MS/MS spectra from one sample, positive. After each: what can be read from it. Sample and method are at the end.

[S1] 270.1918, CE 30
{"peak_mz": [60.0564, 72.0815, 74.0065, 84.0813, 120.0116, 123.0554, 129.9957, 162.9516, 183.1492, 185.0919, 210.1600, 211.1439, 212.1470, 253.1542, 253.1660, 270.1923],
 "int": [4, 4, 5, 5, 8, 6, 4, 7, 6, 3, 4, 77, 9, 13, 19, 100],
 "assignment": ["", "C4H10N+", "", "C5H10N+", "", "C6H7N2O+", "", "", "C10H19N2O+ (loss of C2H5N3O)", "", "C11H20N3O+ (loss of CH4N2O)", "C11H19N2O2+ (loss of CH5N3)", "", "", "C12H21N4O2+ (loss of NH3)", "C12H24N5O2+ precursor"]}
Result: [M+H]+ of C12H23N5O2; a weak lead is cyclo(L-Leu-Arg), CC(C)CC1NC(=O)C(CCCNC(=N)N)NC1=O or something close to it. Retention 744 s.
Chance of each structure for C12H23N5O2 [M+H]+: cyclo(L-Leu-Arg), CC(C)CC1NC(=O)C(CCCNC(=N)N)NC1=O (0.51) | CCC(C)C1NC(=O)C(CCCNC(=N)N)NC1=O (in silico) (0.03) | other (0.46)

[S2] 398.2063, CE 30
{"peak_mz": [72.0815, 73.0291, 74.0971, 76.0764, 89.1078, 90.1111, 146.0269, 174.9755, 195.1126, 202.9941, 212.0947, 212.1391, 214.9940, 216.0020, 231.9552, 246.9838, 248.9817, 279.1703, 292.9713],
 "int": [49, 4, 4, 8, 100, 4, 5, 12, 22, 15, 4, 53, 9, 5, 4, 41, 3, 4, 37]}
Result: Small ions: 89.1078 C4H13N2+, 76.0764 C3H10NO+, 72.0815 C4H10N+. Retention 745 s.

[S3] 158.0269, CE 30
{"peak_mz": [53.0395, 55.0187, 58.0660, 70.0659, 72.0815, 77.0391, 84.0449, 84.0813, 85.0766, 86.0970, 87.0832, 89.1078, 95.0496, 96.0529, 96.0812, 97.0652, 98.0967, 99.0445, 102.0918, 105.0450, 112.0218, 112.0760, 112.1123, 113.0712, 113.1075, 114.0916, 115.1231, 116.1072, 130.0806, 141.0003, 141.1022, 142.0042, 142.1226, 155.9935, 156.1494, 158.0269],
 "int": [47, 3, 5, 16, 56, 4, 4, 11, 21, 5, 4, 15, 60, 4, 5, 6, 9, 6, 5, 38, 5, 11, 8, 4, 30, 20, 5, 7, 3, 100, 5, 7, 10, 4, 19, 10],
 "assignment": ["C4H5+", "", "C3H8N+ (loss of C3O2S)", "C4H8N+ (loss of C2O2S)", "", "", "C4H6NO+ (loss of C2H2OS)", "", "", "", "", "", "C6H7O+ (loss of HNOS)", "", "", "", "", "C5H7O2+ (loss of CHNS)", "", "", "C5H6NS+ (loss of CH2O2)", "", "", "", "", "", "", "", "", "C6H5O2S+ (loss of NH3)", "", "", "", "", "", "C6H8NO2S+ precursor"]}
Result: [M+H]+ of C6H7NO2S; best candidate, uncertain: Benzenesulfonamide, NS(=O)(=O)c1ccccc1. Retention 741 s.
Chance of each structure for C6H7NO2S [M+H]+: Benzenesulfonamide, NS(=O)(=O)c1ccccc1 (0.63) | other (0.37)

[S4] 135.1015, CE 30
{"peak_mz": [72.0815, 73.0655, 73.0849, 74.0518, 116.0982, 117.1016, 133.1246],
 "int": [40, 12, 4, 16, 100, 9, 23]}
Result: C6H15O3+; most likely C6H14O3 as [M+H]+. No structure assigned. Some main peaks are unassigned, so the spectrum may be mixed. Retention 742 s.

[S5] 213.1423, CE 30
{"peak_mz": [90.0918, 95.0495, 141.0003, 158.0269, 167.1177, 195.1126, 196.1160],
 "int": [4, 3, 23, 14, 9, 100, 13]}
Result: The ion is C10H18N3O2+. What was isolated is the M+1 isotope of that ion. Retention 745 s.

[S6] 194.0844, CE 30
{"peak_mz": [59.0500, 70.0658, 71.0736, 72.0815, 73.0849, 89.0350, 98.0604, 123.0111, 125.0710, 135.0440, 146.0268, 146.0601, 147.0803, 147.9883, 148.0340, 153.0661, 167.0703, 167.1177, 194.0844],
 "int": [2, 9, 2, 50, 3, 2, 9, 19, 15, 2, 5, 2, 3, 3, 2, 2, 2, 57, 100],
 "assignment": ["", "C4H8N+", "", "C4H10N+", "", "", "C5H8NO+ (loss of C2H8O2S)", "C3H7O3S+ (loss of C4H9N)", "", "", "C5H8NO2S+ (loss of C2H8O)", "", "", "", "", "", "", "", "C7H16NO3S+ precursor"]}
Result: Best ion formula, uncertain: C7H16NO3S+. Retention 741 s.
Chance of each structure for C7H16NO3S [M]+: C=C[N+](C)(C)CCCS(=O)(=O)O (in silico) (0.12) | other (0.88)

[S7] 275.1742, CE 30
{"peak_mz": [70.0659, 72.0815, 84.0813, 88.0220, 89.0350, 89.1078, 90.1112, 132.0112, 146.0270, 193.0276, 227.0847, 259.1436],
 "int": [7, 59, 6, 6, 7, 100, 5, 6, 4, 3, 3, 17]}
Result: Small ions: 89.1078 C4H13N2+, 84.0813 C5H10N+, 72.0815 C4H10N+, 70.0659 C4H8N+. Tentative formulas, best first: C16H23N2O2+ 0.46. Retention 743 s.

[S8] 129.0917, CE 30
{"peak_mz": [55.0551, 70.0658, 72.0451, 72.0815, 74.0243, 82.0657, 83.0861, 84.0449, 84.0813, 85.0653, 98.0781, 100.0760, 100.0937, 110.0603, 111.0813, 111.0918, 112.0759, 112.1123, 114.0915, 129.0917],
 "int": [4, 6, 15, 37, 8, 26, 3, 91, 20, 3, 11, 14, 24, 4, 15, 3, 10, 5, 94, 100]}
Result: Mass differences fit H2O to 111.0813. Small ions: 111.0813 C7H11O+, 100.0760 C5H10NO+, 84.0813 C5H10N+, 84.0449 C4H6NO+, 82.0657 C5H8N+, 72.0815 C4H10N+, 72.0451 C3H6NO+, 70.0658 C4H8N+. Retention 742 s.

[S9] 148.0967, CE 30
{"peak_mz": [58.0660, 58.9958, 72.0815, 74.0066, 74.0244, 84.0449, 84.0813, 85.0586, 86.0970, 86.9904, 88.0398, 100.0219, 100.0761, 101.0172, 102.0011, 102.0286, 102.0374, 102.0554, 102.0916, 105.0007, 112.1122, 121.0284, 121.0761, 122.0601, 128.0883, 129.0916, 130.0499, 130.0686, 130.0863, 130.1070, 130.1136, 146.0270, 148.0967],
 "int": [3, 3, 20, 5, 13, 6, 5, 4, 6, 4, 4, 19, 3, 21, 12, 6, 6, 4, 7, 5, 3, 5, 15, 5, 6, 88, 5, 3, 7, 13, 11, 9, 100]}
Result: The ion is C6H14NO3+. Some main peaks are unassigned, so the spectrum may be mixed. Retention 741 s.

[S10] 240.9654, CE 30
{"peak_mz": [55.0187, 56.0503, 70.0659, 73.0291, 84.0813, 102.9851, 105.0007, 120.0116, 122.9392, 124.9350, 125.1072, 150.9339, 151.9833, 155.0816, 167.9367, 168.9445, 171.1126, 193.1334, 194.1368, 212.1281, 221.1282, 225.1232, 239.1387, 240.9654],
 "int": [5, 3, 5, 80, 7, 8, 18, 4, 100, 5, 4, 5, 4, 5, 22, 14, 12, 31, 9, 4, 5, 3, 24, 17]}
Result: Small ions: 73.0291 C3H5O2+, 55.0187 C3H3O+. Retention 742 s.

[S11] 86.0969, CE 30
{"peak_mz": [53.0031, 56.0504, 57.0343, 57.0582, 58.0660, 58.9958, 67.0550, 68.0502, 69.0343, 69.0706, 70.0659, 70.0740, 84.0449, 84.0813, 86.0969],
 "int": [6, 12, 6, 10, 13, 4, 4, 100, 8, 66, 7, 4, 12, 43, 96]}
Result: C5H12N+; most likely C5H11N as [M+H]+. No structure assigned. Retention 747 s.

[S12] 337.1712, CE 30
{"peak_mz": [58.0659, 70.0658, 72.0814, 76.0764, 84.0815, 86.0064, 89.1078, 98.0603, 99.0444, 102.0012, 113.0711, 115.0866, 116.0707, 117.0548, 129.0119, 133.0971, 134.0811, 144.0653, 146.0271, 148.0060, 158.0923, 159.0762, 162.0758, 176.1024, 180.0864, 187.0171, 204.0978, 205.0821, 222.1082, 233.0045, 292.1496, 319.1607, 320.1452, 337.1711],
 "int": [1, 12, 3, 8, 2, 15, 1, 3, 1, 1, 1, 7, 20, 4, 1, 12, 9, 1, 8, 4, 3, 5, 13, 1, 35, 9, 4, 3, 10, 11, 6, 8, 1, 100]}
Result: Mass differences fit H2O to 319.1607, CH3NO to 292.1496. Small ions: 159.0762 C6H11N2O3+, 158.0923 C6H12N3O2+, 134.0811 C5H12NO3+, 133.0971 C5H13N2O2+, 117.0548 C5H9O3+, 116.0707 C5H10NO2+, 115.0866 C5H11N2O+, 98.0603 C5H8NO+, 84.0815 C5H10N+, 76.0764 C3H10NO+, 72.0814 C4H10N+, 70.0658 C4H8N+. Retention 746 s.

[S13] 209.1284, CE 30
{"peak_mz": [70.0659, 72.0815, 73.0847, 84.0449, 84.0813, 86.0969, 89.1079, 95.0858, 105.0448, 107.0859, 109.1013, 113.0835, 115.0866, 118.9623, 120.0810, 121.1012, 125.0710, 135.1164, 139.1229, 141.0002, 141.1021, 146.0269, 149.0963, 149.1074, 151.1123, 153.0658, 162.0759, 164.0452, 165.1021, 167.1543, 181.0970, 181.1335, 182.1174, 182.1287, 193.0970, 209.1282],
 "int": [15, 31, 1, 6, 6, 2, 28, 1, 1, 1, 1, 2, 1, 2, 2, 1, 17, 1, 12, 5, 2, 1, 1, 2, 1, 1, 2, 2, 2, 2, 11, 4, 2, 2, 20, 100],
 "assignment": ["C4H8N+", "C4H10N+", "", "C4H6NO+", "C5H10N+", "C5H12N+", "C4H13N2+", "C7H11+", "", "C8H11+", "C8H13+", "", "C5H11N2O+ (loss of C6H6O)", "", "C8H10N+ (loss of C3H7NO2)", "C9H13+ (loss of C2H4N2O2)", "C6H9N2O+ (loss of C5H8O)", "", "C8H15N2+ (loss of C3H2O2)", "", "C7H13N2O+ (loss of C4H4O)", "", "C10H13O+ (loss of CH4N2O)", "C9H13N2+ (loss of C2H4O2)", "C10H15O+ (loss of CH2N2O)", "", "", "", "C9H13N2O+ (loss of C2H4O)", "", "C9H13N2O2+ (loss of C2H4)", "C10H17N2O+ (loss of CO)", "C10H16NO2+ (loss of HCN)", "", "C10H13N2O2+ (loss of CH4)", "C11H17N2O2+ precursor"]}
Result: Best ion formula, uncertain: C11H17N2O2+. Retention 745 s.

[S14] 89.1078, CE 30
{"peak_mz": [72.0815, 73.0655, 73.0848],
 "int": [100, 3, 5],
 "assignment": ["C4H10N+ (loss of NH3)", "", ""]}
Result: C4H13N2+; most likely C4H12N2 as [M+H]+. No structure assigned. Retention 747 s.
Chance of each structure for C4H12N2 [M+H]+: Putrescine, NCCCCN (0.08) | 1,1-Dimethylethylenediamine, CN(C)CCN (0.05) | N-Ethylethylenediamine, CCNCCN (0.03) | other (0.84)

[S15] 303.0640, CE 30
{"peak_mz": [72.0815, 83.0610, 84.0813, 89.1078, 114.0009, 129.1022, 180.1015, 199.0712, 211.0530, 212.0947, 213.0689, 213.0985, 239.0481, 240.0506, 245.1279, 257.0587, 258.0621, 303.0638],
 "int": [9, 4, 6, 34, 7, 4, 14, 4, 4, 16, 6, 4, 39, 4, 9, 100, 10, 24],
 "assignment": ["C4H10N+", "C4H7N2+", "C5H10N+", "", "C4H4NOS+", "", "C10H14NO2+", "C8H11N2O4+", "C9H11N2O2S+ (loss of C2H4O4)", "", "C9H13N2O2S+ (loss of C2H2O4)", "", "C10H11N2O3S+ (loss of CH2O2 + H2O)", "", "", "C10H13N2O4S+ (loss of CH2O2)", "", "C11H15N2O6S+ precursor"]}
Result: C11H15N2O6S+; most likely C11H14N2O6S as [M+H]+. No structure assigned. Retention 741 s.

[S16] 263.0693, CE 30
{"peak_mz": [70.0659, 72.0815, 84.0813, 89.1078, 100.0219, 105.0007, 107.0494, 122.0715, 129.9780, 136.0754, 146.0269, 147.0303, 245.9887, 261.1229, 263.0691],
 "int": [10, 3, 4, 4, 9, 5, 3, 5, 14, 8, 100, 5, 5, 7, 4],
 "assignment": ["C4H8N+", "", "", "", "C4H6NS+", "C3H5O2S+", "", "", "C3NO5+", "C8H10NO+", "C5H8NO2S+", "", "", "", "C9H15N2O5S+ precursor"]}
Result: C9H15N2O5S+; most likely C9H14N2O5S as [M+H]+. No structure assigned. Retention 741 s.

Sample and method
Source: Mus musculus gut microbiota
Instrument: Thermo Q Exactive Orbitrap
Dose: 4 g/L
Material: culture medium of fecal microbiota
Treatment: 13C-cellulose
Method: HILIC positive mode
Time: 24 h
This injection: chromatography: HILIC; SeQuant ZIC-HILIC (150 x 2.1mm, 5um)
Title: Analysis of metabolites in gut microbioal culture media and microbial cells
